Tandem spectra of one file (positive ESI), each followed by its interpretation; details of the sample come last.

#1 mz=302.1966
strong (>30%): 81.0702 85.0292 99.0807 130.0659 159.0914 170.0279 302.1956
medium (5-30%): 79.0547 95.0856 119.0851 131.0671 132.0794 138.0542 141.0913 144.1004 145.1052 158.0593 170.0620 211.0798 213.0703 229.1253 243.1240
Precursor loses C3H9N to 243.1240. C15H28NO5+; most likely C15H27NO5 as [M+H]+. No structure assigned. A better scan would help confirm this. Estimated probability 0.85. Retention time: 152 s.
Candidates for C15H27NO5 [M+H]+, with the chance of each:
CC1CCCC(CC(=O)OC(CC(=O)[O-])C[N+](C)(C)C)O1 (in silico) (0.11)
CCC1CCC(CC(=O)OC(CC(=O)[O-])C[N+](C)(C)C)O1 (in silico) (0.03)
not listed (0.86)

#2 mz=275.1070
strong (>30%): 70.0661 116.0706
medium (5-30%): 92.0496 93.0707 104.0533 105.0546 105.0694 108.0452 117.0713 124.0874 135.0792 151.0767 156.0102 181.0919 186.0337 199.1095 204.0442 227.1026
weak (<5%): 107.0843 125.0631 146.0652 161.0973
Precursor loses CH4S to 227.1026. Fragments: 116.0706 C5H10NO2+, 70.0661 C4H8N+. C11H19N2O4S+; most likely C11H18N2O4S as [M+H]+. No structure assigned. Estimated probability 0.89. Retention time: 152 s.
Candidates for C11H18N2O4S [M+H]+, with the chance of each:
CSCCC(NC=O)C(=O)N1CCCC1C(=O)O (in silico) (0.22)
not listed (0.78)

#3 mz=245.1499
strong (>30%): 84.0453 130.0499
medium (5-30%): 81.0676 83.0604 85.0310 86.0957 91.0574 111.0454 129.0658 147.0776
[M+H]+ of C11H20N2O4; a weak lead is hexanoylglutamine, CCCCCC(=O)NC(CCC(N)=O)C(=O)O or something close to it. The call may need more than this one scan. Estimated probability 0.56. Retention time: 129 s.
Candidates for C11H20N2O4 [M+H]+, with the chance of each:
hexanoylglutamine, CCCCCC(=O)NC(CCC(N)=O)C(=O)O (0.35)
not listed (0.65)

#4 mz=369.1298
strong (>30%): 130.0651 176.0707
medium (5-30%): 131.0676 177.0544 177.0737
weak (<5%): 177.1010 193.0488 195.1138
Assigned ions: 193.0488 C10H9O4+, 177.0544 C10H9O3+, 176.0707 C10H10NO2+, 130.0651 C9H8N+. C16H21N2O8+; most likely C16H17NO8 as [M+NH4]+. No structure assigned. Estimated probability 0.77. Retention time: 158 s.
Candidates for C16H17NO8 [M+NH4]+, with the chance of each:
Indolylacetylglucuronide, O=C(Cc1c[nH]c2ccccc12)OC1OC(C(=O)O)C(O)C(O)C1O (0.13)
O=C(O)Cc1cn(C2OC(C(=O)O)C(O)C(O)C2O)c2ccccc12 (in silico) (0.04)
not listed (0.83)

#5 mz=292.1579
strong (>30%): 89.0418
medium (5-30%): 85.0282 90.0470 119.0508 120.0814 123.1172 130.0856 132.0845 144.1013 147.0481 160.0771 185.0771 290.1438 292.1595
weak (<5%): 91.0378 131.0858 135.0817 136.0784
Best ion formula, uncertain: C13H26NO4S+. Estimated probability 0.78. Retention time: 147 s.

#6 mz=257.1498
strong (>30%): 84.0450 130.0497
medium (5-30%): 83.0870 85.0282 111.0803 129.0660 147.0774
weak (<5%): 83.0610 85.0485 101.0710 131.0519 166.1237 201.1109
Fragments: 130.0497 C5H8NO3+, 84.0450 C4H6NO+. C12H21N2O4+; most likely C12H20N2O4 as [M+H]+. No structure assigned. Likely class: Carboxylic acids and derivatives. Estimated probability 0.71. Retention time: 164 s.
Candidates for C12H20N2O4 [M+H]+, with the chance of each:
N(2)-[(2E)-3-methylhex-2-enoyl]-glutamine, CCCC(C)=CC(=O)NC(CCC(N)=O)C(=O)O (0.17)
5-amino-2-(hept-2-enoylamino)-5-oxopentanoic acid, CCCCC=CC(=O)NC(CCC(N)=O)C(=O)O (in silico) (0.06)
not listed (0.77)

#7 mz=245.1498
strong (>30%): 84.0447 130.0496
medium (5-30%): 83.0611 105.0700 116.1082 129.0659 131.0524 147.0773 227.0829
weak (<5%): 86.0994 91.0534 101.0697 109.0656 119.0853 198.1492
Peaks explained: 147.0773 C5H11N2O3+, 130.0496 C5H8NO3+, 129.0659 C5H9N2O2+, 105.0700 C8H9+, 84.0447 C4H6NO+, 83.0611 C4H7N2+. [M+H]+ of C11H20N2O4, probably hexanoylglutamine, CCCCCC(=O)NC(CCC(N)=O)C(=O)O. Likely class: Carboxylic acids and derivatives. Estimated probability 0.77. Retention time: 148 s.
Candidates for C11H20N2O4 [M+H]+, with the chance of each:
hexanoylglutamine, CCCCCC(=O)NC(CCC(N)=O)C(=O)O (0.77)
not listed (0.23)

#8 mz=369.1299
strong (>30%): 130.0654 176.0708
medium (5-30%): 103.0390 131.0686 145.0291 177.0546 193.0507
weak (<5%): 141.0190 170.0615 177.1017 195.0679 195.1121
Main product ions: 176.0708 C10H10NO2+, 130.0654 C9H8N+. C16H21N2O8+; most likely C16H17NO8 as [M+NH4]+. No structure assigned. Estimated probability 0.77. Retention time: 157 s.
Candidates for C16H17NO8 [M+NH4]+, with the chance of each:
Indolylacetylglucuronide, O=C(Cc1c[nH]c2ccccc12)OC1OC(C(=O)O)C(O)C(O)C1O (0.13)
O=C(O)Cc1cn(C2OC(C(=O)O)C(O)C(O)C2O)c2ccccc12 (in silico) (0.04)
not listed (0.83)

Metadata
Source: Homo sapiens
Acquired on: maXis
This injection: material: urine; treatment: storage in freezer for 1 month
Data set: Urine Storage Study 5.16.22
MassIVE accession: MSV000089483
